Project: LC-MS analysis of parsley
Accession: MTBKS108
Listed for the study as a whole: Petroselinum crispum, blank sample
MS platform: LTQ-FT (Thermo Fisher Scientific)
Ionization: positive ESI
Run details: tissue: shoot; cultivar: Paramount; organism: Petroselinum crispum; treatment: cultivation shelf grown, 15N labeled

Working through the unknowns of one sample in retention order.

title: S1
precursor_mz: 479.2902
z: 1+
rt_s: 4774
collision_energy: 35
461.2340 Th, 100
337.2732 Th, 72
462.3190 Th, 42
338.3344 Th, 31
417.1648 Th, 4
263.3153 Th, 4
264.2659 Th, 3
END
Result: Tentative composition C29H39N2O4+. Much of the strong signal is not assigned to this ion.

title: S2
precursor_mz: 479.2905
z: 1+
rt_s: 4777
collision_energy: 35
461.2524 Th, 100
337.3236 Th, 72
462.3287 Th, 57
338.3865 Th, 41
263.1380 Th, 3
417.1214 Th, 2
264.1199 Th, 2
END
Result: Tentative composition C29H39N2O4+. This scan alone may not settle the call. Much of the strong signal is not assigned to this ion.

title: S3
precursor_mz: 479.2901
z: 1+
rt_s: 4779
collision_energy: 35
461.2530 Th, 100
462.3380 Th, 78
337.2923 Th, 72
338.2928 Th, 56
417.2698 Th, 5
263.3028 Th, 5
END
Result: Tentative composition C29H39N2O4+. This scan alone may not settle the call.

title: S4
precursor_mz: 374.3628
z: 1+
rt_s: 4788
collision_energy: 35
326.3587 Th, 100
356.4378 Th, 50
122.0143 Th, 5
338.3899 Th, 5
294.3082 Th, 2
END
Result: Tentative composition C22H48NO3+. This scan alone may not settle the call. Much of the strong signal is not assigned to this ion.

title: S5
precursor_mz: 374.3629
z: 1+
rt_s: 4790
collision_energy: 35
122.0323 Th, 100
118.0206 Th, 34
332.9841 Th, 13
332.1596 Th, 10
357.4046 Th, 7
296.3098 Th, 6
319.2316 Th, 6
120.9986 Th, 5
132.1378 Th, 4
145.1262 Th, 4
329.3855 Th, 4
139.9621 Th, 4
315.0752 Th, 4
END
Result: Tentative composition C22H48NO3+. This scan alone may not settle the call. Much of the strong signal is not assigned to this ion.

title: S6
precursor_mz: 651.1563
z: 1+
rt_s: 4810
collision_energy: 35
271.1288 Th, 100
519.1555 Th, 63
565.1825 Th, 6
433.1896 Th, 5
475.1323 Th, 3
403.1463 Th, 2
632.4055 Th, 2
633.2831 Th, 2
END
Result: The ion is C29H31O17+. This scan alone may not settle the call. Much of the strong signal is not assigned to this ion.

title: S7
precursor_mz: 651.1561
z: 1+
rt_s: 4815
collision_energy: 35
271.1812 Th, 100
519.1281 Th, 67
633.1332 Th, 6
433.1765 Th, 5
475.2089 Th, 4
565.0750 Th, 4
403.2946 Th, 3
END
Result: The ion is C29H31O17+. This scan alone may not settle the call. Much of the strong signal is not assigned to this ion.

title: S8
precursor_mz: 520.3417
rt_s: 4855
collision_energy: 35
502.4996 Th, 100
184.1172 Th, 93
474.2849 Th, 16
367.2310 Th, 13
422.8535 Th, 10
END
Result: Tentative composition C26H51NO7P+. This scan alone may not settle the call. Much of the strong signal is not assigned to this ion.

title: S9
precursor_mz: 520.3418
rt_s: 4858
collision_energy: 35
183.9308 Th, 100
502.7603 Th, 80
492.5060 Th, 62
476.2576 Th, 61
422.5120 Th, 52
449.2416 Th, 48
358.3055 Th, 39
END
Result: Tentative composition C26H51NO7P+. This scan alone may not settle the call. Much of the strong signal is not assigned to this ion.

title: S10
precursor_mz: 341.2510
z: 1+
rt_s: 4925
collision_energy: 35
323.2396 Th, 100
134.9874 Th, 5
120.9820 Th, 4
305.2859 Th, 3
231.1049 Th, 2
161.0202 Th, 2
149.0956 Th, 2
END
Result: Mass differences fit H2O to 323.2396. Formula candidates: C20H37O2S+, score 0.18.

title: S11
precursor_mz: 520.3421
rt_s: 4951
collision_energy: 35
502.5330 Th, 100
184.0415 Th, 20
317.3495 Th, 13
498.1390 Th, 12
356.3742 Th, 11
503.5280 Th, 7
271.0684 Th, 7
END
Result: Tentative composition C26H51NO7P+. This scan alone may not settle the call. Much of the strong signal is not assigned to this ion.

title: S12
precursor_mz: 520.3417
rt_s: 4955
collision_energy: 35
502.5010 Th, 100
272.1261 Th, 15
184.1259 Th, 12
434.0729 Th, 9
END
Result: Tentative composition C26H51NO7P+. This scan alone may not settle the call. Much of the strong signal is not assigned to this ion.

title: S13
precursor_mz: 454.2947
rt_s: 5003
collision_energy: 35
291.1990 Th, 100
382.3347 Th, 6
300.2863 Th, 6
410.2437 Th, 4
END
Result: Tentative composition C21H45NO7P+. This scan alone may not settle the call. Much of the strong signal is not assigned to this ion.

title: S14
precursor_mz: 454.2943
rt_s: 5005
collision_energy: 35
291.2558 Th, 100 C19H33NO+•
436.2602 Th, 18
349.0767 Th, 12
413.8419 Th, 9
384.4292 Th, 8
438.5315 Th, 7
END
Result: A weak lead: LPE 16:0, C21H44NO7P, [M+H]+. This scan alone may not settle the call.

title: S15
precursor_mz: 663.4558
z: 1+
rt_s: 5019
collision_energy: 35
607.3909 Th, 100 C38H56O4P+ (C4H8 lost)
551.3318 Th, 42
495.3799 Th, 5
END
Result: Likely Tris(2,4-di-tert-butylphenyl)phosphate, CC(C)(C)c1ccc(OP(=O)(Oc2ccc(C(C)(C)C)cc2C(C)(C)C)Oc2ccc(C(C)(C)C)cc2C(C)(C)C)c(C(C)(C)C)c1 or a close isomer (C42H63O4P, [M+H]+).
Possible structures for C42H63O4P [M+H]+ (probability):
- Tris(2,4-di-tert-butylphenyl)phosphate, CC(C)(C)c1ccc(OP(=O)(Oc2ccc(C(C)(C)C)cc2C(C)(C)C)Oc2ccc(C(C)(C)C)cc2C(C)(C)C)c(C(C)(C)C)c1: 0.20
- not listed: 0.80

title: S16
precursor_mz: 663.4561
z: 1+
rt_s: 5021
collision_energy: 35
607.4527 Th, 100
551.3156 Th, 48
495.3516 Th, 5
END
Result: The ion is C42H64O4P+. This scan alone may not settle the call. Much of the strong signal is not assigned to this ion.

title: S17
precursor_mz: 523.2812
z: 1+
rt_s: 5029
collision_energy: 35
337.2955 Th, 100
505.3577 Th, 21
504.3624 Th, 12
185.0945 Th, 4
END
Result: Formula candidates: C22H45N4O6P2+, score 0.23.

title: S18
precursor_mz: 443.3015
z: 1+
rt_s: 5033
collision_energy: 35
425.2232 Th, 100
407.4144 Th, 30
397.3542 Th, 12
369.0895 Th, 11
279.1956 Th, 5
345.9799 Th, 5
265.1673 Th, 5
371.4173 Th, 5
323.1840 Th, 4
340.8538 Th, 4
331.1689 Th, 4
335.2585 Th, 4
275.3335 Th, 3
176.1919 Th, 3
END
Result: Tentative composition C25H39N4O3+. Much of the strong signal is not assigned to this ion.

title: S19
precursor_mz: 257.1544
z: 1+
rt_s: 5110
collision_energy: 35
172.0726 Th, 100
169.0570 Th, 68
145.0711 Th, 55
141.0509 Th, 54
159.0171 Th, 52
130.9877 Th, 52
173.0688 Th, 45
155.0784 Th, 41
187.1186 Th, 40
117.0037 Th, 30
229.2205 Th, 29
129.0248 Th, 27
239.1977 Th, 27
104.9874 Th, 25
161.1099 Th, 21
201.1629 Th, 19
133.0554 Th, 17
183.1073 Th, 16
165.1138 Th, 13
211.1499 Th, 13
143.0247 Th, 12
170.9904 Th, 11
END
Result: Mass differences fit CH2O2 to 211.1499.

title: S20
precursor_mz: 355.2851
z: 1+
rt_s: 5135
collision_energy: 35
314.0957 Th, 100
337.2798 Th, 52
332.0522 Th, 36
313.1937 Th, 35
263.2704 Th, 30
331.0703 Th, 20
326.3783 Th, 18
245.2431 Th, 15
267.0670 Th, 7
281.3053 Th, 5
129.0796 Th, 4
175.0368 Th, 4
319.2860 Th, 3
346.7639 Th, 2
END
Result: Tentative composition C21H39O4+. This scan alone may not settle the call. Much of the strong signal is not assigned to this ion.

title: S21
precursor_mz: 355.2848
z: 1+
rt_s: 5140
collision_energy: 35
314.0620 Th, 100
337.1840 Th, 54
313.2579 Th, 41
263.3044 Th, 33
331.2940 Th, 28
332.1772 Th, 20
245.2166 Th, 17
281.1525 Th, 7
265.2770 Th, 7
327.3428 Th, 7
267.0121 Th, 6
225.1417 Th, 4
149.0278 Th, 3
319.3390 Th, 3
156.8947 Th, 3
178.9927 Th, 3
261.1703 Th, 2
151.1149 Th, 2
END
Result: Tentative composition C21H39O4+. This scan alone may not settle the call. Much of the strong signal is not assigned to this ion.

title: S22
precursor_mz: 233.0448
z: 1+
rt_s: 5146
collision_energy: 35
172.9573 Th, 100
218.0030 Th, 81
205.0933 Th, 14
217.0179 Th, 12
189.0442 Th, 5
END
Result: Reads as inorganic or metal-containing ion. This scan alone may not settle the call.
